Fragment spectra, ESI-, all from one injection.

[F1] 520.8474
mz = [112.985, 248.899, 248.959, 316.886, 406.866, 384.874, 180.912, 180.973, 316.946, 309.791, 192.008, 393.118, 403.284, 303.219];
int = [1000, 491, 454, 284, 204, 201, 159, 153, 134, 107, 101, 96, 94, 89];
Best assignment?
Likely inorganic or metal-containing ion. (p = 0.80) The spectrum may be mixed. Eluted at 2.4 min. Collision energy 35.

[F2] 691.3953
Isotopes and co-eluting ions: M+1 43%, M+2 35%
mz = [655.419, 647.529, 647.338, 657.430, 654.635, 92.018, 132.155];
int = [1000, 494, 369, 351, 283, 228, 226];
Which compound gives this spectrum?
Ion formula C39H60ClO8-; adduct and structure open. Another ion of the same compound would help confirm this. Much of the strong signal is not assigned to this ion. Eluted at 2.4 min. Collision energy 35.

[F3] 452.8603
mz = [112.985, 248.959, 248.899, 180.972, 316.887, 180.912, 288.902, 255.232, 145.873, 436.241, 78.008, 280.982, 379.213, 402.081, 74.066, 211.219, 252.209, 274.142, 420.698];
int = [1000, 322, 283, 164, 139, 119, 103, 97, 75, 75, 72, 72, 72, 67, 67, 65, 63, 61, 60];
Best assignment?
Likely inorganic or metal-containing ion. (p = 0.80) The spectrum may be mixed. Eluted at 2.4 min. Collision energy 35.

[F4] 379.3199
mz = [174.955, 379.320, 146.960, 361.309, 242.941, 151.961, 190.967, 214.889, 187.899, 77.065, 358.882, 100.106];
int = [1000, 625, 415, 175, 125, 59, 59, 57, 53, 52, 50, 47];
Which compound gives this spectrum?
Best ion formula, uncertain: C24H43O3-. Another ion of the same compound would help confirm this. Much of the strong signal is not assigned to this ion. The spectrum may be mixed. Eluted at 2.4 min. Collision energy 35.

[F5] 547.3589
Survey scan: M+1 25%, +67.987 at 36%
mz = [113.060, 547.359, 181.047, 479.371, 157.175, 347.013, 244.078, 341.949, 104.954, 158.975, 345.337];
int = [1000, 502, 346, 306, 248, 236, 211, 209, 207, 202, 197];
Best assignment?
Best ion formula, uncertain: C30H52NaO7-. Another ion of the same compound would help confirm this. (p = 0.56). Eluted at 2.4 min. Collision energy 35.
Assigned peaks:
- 113.060 = C6H9O2-
- 181.047 = C7H10NaO4-
- 345.337 = C21H45O3-
- 547.359 = C30H52NaO7- (precursor)

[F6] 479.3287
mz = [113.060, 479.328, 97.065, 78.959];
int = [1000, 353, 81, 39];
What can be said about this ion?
Ranked ion formulas (unconfirmed): C29H48ClO3- (score 0.12, explains 53%). The spectrum may be mixed. Eluted at 2.4 min. Collision energy 35.

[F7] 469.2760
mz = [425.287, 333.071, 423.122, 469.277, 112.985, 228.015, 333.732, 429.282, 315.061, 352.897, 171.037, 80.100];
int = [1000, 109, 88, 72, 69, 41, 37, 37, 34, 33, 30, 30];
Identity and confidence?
Best ion formula, uncertain: C23H40F3O6-. Another ion of the same compound would help confirm this. (p = 0.52) The spectrum may be mixed. Eluted at 2.4 min. Collision energy 35.
Assigned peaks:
- 112.985 = C2F3O2-
- 425.287 = C22H40F3O4- (loss of CO2)
- 469.277 = C23H40F3O6- (precursor)

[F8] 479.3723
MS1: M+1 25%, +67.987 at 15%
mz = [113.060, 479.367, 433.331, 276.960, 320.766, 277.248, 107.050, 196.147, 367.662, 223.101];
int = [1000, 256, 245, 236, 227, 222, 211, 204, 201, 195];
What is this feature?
Best ion formula, uncertain: C29H51O5-. A better scan would help confirm this. (p = 0.75). Eluted at 2.5 min. Collision energy 35.
Assigned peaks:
- 107.050 = C7H7O-
- 113.060 = C6H9O2-
- 433.331 = C27H45O4- (loss of C2H6O)
- 479.367 = C29H51O5- (precursor)

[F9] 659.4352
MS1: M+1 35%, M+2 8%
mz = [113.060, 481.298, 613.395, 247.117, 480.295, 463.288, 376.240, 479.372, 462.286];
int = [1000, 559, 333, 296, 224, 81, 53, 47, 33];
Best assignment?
Ranked ion formulas (unconfirmed): C35H63O11- (score 0.73, explains 83%). Assuming C35H63O11-: assigned ions: 613.395 C33H57O10-, 481.298 C23H45O10-, 479.372 C29H51O5-, 463.288 C23H43O9-, 247.117 C11H19O6-, 113.060 C6H9O2-. Neutral losses: C2H6O to 613.395. Eluted at 2.5 min. Collision energy 35.

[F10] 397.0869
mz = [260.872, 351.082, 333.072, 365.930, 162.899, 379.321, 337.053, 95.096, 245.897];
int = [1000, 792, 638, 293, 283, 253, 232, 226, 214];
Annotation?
Likely metal adduct ion. (p = 0.51) The spectrum may be mixed. Eluted at 2.6 min. Collision energy 35.

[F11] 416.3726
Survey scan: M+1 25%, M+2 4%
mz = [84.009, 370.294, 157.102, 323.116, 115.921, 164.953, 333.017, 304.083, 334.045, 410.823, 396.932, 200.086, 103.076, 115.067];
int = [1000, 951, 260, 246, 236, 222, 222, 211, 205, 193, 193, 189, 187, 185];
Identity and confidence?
No annotation. Eluted at 2.6 min. Collision energy 35.

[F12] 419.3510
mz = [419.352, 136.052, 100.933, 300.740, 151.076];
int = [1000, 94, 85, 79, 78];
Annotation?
Best ion formula, uncertain: C27H47O3-. Another ion of the same compound would help confirm this. (p = 0.61) The spectrum may be mixed. Eluted at 2.6 min. Collision energy 35.
Assigned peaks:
- 151.076 = C9H11O2-
- 419.352 = C27H47O3- (precursor)

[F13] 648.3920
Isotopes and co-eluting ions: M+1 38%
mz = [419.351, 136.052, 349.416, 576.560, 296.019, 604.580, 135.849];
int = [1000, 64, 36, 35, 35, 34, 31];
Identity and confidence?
Ranked ion formulas (unconfirmed): C32H58NO12- (score 0.11, explains 61%); C39H54NO7- (score 0.10, explains 61%). Eluted at 2.6 min. Collision energy 35.

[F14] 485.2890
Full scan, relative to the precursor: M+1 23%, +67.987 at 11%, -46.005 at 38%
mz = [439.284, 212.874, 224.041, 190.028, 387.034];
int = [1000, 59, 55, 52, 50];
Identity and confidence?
Best ion formula, uncertain: C29H41O6-. (p = 0.58). Eluted at 2.7 min. Collision energy 35.
Assigned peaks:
- 439.284 = C28H39O4- (loss of CH2O2)

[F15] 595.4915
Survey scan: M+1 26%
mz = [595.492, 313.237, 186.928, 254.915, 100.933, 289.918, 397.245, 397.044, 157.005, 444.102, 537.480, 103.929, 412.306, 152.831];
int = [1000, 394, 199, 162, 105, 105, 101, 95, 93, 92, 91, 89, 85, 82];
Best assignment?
Ion formula C36H67O6-; adduct and structure open. A better scan would help confirm this. Eluted at 2.7 min. Collision energy 35.

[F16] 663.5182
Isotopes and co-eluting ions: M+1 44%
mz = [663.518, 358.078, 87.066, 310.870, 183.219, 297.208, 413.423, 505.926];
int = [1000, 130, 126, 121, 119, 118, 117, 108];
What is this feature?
Best ion formula, uncertain: C44H69O4-. What was isolated is the M+2 isotope of that ion. Eluted at 2.7 min. Collision energy 35.

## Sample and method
Organism or sample type: Homo sapiens
Instrument: Obitrap ID-X Tribrid
Material: tibial bone
Time: 790 days post-mortem
Method: HILIC, negative ESI, metabolomics
Clinical group: deceased body donor
Decomposition stage: Skeletonised
Project: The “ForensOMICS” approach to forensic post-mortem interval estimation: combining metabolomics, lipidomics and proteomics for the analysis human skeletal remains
